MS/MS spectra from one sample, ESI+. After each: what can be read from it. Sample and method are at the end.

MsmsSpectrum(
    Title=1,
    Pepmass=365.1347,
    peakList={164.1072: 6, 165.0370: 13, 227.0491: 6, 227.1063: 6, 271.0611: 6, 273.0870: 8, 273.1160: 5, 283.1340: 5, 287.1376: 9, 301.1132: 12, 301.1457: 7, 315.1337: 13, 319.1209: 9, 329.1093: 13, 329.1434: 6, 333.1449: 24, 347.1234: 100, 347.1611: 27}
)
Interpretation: Tentative composition C17H21N2O7+. It comes off at 3.8 min.

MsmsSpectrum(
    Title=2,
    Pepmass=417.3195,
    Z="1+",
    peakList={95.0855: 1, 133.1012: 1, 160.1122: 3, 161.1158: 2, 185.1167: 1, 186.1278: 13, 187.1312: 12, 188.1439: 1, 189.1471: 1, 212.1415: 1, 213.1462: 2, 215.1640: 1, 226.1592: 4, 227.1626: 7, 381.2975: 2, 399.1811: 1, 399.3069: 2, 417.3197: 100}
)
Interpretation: Tentative composition C26H42NO3+. The selected precursor is its M+1 isotope peak. It comes off at 6.2 min.

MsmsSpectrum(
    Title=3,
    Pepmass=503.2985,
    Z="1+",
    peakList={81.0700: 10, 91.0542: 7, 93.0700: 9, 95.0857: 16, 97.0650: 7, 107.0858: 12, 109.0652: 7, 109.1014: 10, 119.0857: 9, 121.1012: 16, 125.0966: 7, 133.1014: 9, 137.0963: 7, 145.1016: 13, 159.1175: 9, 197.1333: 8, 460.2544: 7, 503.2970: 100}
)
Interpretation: Likely formula C27H44O7 ([M+Na]+, ion C27H44NaO7+). It comes off at 10.3 min.
Fragment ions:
  m/z 503.2970 precursor
  m/z 197.1333 C15H17+
  m/z 159.1175 C12H15+
  m/z 145.1016 C11H13+
  m/z 137.0963 C9H13O+
  m/z 133.1014 C10H13+
  m/z 125.0966 C8H13O+
  m/z 121.1012 C9H13+
  m/z 119.0857 C9H11+
  m/z 109.1014 C8H13+
  m/z 109.0652 C7H9O+
  m/z 107.0858 C8H11+
  m/z 97.0650 C6H9O+
  m/z 95.0857 C7H11+
  m/z 93.0700 C7H9+
  m/z 91.0542 C7H7+
  m/z 81.0700 C6H9+

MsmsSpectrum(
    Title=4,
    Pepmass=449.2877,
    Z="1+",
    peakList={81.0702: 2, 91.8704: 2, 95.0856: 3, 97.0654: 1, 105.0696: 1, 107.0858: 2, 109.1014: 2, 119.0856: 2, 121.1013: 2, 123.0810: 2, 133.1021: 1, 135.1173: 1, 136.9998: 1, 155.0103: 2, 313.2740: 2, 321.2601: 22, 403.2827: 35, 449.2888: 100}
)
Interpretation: Tentative composition C24H42NaO6+. It comes off at 10.6 min.
Fragment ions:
  m/z 449.2888 precursor
  m/z 403.2827 C23H40NaO4+ loss of CH2O2
  m/z 313.2740 C19H37O3+
  m/z 123.0810 C8H11O+
  m/z 121.1013 C9H13+
  m/z 119.0856 C9H11+
  m/z 109.1014 C8H13+
  m/z 107.0858 C8H11+
  m/z 95.0856 C7H11+
  m/z 81.0702 C6H9+

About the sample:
Source given for the study: environmental samples
MS platform: Q Exactive
Preparation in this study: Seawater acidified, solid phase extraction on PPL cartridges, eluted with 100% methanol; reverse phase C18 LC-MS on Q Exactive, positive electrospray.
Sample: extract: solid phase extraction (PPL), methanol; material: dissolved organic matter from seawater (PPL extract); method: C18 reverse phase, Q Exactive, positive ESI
Study: Lab ETNP 2017 and 2018
